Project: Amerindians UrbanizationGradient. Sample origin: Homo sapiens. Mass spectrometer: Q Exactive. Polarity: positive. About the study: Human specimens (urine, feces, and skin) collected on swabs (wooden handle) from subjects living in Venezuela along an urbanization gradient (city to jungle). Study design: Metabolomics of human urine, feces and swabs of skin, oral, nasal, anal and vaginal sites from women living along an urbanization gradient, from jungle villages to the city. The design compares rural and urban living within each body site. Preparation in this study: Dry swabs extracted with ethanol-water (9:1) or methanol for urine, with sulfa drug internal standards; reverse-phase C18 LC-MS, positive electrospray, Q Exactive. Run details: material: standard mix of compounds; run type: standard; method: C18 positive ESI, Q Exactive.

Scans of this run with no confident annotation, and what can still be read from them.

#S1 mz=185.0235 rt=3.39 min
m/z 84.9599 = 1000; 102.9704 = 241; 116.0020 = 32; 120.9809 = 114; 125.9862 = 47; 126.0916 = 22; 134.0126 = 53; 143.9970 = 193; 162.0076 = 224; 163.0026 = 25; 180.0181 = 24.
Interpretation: Reads as calcium adduct ion (CaC5H9N2O3+). Estimated probability 0.93.

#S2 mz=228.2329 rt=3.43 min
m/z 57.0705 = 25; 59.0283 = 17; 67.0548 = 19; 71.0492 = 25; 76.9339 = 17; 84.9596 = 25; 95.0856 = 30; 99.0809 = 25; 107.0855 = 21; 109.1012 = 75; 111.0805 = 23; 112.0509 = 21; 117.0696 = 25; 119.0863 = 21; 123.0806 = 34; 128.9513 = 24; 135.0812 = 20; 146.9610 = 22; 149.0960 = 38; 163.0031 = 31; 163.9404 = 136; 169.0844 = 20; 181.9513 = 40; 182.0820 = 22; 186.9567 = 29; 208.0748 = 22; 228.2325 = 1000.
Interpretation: Ion formula probably C14H30NO+. This scan alone may not settle the call.

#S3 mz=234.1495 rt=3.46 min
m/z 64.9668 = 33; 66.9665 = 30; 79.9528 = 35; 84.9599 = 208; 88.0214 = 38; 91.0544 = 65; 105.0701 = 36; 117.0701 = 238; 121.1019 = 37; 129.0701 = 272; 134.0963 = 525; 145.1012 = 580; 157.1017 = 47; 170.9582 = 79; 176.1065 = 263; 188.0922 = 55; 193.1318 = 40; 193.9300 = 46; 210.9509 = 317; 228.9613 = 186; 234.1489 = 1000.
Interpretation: Ion formula probably C14H20NO2+. Estimated probability 0.89.
Peaks: 91.0544 = C7H7+; 105.0701 = C8H9+; 117.0701 = C9H9+; 121.1019 = C9H13+; 129.0701 = C10H9+; 134.0963 = C9H12N+; 145.1012 = C11H13+; 157.1017 = C12H13+; 176.1065 = C11H14NO+; 234.1489 = C14H20NO2+ (precursor)

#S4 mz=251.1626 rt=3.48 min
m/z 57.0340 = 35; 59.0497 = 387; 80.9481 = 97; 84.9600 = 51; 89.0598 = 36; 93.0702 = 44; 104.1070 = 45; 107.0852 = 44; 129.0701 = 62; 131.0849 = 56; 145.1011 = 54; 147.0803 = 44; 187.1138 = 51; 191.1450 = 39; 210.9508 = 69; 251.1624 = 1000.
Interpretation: Ion formula probably C13H24NaO3+. This scan alone may not settle the call. Estimated probability 0.79.
Peaks: 57.0340 = C3H5O+; 59.0497 = C3H7O+; 93.0702 = C7H9+; 107.0852 = C8H11+; 131.0849 = C10H11+; 145.1011 = C11H13+; 251.1624 = C13H24NaO3+ (precursor)

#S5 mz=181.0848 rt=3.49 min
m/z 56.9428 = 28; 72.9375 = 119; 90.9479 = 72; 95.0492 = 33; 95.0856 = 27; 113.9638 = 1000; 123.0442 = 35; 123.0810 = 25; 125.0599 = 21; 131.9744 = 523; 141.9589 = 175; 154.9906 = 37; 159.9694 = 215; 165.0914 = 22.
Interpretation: Reads as inorganic or metal-containing ion. Estimated probability 0.80.

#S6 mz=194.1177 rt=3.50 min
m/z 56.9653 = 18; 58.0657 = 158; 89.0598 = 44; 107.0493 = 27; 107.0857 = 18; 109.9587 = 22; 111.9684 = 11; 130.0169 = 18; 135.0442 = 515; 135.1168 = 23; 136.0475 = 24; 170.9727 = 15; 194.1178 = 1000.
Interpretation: Tentatively (4-carboxyphenyl)methyl-trimethylazanium, C[N+](C)(C)Cc1ccc(C(=O)O)cc1 (C11H16NO2, [M]+). Estimated probability 0.56.
Candidates for C11H16NO2 [M]+, with the chance of each: (4-carboxyphenyl)methyl-trimethylazanium, C[N+](C)(C)Cc1ccc(C(=O)O)cc1 56%; (3-carboxyphenyl)methyl-trimethylazanium, C[N+](C)(C)Cc1cccc(C(=O)O)c1 6%; none of these 38%
Peaks: 58.0657 = C3H8N+; 107.0493 = C7H7O+; 135.0442 = C8H7O2+; 135.1168 = C10H15+; 194.1178 = C11H16NO2+ (precursor)

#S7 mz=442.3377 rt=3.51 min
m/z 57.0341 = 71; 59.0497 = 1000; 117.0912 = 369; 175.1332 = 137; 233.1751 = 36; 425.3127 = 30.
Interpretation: Likely PPG (7), CC(O)COC(C)COC(C)COC(C)COC(C)COC(C)COC(C)CO (C21H44O8, [M+NH4]+). Estimated probability 0.86.
Candidates for C21H44O8 [M+NH4]+, with the chance of each: PPG (7), CC(O)COC(C)COC(C)COC(C)COC(C)COC(C)COC(C)CO 86%; CC(O)COCC(C)OCC(C)OCC(C)OCC(C)OCC(C)OCC(C)O 3%; none of these 11%
Peaks: 57.0341 = C3H5O+; 59.0497 = C3H7O+; 117.0912 = C6H13O2+; 175.1332 = C9H19O3+

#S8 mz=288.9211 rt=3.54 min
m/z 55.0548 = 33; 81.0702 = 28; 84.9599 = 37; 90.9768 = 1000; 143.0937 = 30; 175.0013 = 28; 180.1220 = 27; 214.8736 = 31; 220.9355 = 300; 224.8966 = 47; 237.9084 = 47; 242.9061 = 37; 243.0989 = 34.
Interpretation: Reads as inorganic or metal-containing ion. This scan alone may not settle the call. Estimated probability 0.78.

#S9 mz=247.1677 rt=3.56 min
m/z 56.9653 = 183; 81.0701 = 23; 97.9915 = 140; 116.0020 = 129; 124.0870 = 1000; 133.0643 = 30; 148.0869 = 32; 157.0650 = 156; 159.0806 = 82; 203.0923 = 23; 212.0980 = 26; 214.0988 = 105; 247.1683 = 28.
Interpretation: Ion formula probably C12H19N6+. This scan alone may not settle the call. Estimated probability 0.86.
Peaks: 124.0870 = C6H10N3+; 247.1683 = C12H19N6+ (precursor)

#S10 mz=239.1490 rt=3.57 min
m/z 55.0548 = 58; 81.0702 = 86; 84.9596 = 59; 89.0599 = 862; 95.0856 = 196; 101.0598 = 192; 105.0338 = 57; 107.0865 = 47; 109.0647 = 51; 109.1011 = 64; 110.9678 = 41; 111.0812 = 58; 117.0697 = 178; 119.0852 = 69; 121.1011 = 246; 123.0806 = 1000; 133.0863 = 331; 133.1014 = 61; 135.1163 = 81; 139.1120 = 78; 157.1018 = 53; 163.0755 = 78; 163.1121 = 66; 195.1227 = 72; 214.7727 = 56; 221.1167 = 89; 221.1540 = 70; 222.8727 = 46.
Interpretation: [M+H]+ of C10H22O6; probably pentaethylene glycol, OCCOCCOCCOCCOCCO or a near isomer. Estimated probability 0.74.
Candidates for C10H22O6 [M+H]+, with the chance of each: pentaethylene glycol, OCCOCCOCCOCCOCCO 38%; none of these 62%
Peaks: 55.0548 = C4H7+; 81.0702 = C6H9+; 89.0599 = C4H9O2+; 95.0856 = C7H11+; 101.0598 = C5H9O2+; 105.0338 = C7H5O+; 107.0865 = C8H11+; 109.0647 = C7H9O+; 109.1011 = C8H13+; 111.0812 = C7H11O+; 117.0697 = C9H9+; 119.0852 = C9H11+; 121.1011 = C9H13+; 123.0806 = C8H11O+; 133.0863 = C6H13O3+; 139.1120 = C9H15O+; 195.1227 = C8H19O5+

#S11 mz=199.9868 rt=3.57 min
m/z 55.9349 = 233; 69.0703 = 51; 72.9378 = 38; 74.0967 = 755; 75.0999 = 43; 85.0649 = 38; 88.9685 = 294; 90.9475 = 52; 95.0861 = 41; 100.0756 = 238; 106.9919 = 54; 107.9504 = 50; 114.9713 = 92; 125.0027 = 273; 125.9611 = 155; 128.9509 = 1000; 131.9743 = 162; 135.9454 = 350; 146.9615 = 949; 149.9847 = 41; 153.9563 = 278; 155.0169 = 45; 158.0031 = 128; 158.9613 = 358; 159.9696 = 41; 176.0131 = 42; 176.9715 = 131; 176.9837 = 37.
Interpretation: Reads as inorganic or metal-containing ion. Estimated probability 0.80.

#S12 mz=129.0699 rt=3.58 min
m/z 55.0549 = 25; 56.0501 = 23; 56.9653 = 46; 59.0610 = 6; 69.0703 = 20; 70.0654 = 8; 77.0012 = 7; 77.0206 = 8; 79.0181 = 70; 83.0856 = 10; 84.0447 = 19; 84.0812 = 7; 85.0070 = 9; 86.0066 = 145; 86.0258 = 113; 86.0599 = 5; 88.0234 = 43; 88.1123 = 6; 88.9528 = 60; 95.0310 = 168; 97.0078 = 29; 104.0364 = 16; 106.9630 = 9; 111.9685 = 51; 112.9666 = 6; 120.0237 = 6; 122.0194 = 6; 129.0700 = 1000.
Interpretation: Ion formula probably C10H9+.

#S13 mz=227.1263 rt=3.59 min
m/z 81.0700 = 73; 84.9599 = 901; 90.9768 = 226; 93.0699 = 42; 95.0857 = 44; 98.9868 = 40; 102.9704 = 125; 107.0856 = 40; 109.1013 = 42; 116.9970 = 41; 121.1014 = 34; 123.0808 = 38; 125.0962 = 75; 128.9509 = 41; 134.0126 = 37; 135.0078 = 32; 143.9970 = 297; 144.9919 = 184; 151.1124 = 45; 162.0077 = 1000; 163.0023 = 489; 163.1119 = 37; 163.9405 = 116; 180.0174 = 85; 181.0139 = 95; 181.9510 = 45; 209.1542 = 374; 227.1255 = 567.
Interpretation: Ion formula probably C10H20NaO4+. The call may need more than this one scan. Some main peaks are unassigned, so the spectrum may be mixed.

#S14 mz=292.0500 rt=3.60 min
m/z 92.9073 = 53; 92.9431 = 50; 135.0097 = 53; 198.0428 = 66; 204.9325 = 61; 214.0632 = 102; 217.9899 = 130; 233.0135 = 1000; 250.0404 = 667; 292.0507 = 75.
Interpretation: C12H16Cl2NO3+; most likely C12H15Cl2NO3 as [M+H]+. No structure assigned. Estimated probability 0.78.
Peaks: 214.0632 = C10H13ClNO2+; 217.9899 = C9H8Cl2O2+•; 233.0135 = C10H11Cl2O2+; 250.0404 = C10H14Cl2NO2+; 292.0507 = C12H16Cl2NO3+ (precursor)

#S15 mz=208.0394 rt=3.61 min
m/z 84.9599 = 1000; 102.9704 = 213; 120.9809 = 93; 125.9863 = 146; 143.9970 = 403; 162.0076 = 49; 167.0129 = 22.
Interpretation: Reads as calcium adduct ion (CaC7H10N3O2+). Estimated probability 0.80.

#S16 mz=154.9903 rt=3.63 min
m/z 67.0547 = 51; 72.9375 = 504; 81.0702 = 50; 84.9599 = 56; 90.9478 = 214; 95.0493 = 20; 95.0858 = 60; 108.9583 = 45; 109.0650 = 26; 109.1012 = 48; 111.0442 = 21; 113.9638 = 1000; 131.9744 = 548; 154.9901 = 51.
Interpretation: Reads as inorganic or metal-containing ion. Estimated probability 0.80.

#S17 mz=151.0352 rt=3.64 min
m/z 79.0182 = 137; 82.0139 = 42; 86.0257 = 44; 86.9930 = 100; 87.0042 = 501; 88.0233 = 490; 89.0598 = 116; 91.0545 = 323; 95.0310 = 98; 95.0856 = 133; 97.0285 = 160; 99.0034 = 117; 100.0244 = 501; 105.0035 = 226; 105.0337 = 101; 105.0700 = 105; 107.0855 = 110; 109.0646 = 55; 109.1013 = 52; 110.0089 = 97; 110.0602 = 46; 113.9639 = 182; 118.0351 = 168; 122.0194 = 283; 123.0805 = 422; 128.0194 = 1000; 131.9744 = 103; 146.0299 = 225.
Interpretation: Reads as magnesium adduct ion (MgC5H7N2O2+). Estimated probability 0.64.

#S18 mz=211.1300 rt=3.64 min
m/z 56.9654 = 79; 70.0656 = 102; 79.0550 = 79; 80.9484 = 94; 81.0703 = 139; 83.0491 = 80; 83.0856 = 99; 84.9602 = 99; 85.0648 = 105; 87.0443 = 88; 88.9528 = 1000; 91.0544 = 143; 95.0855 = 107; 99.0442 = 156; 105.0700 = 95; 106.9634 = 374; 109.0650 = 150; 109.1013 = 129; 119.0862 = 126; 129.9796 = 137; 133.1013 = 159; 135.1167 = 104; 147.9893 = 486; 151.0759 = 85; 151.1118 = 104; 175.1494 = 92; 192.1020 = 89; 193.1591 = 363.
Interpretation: Low-mass fragments fit 87.0443 C4H7O2+, 83.0856 C6H11+.

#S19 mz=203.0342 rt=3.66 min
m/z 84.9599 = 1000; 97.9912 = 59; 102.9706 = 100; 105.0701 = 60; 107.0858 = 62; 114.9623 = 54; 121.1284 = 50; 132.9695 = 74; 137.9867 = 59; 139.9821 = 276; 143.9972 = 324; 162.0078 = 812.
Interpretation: Reads as calcium adduct ion (CaC5H11N2O4+). Estimated probability 0.66.
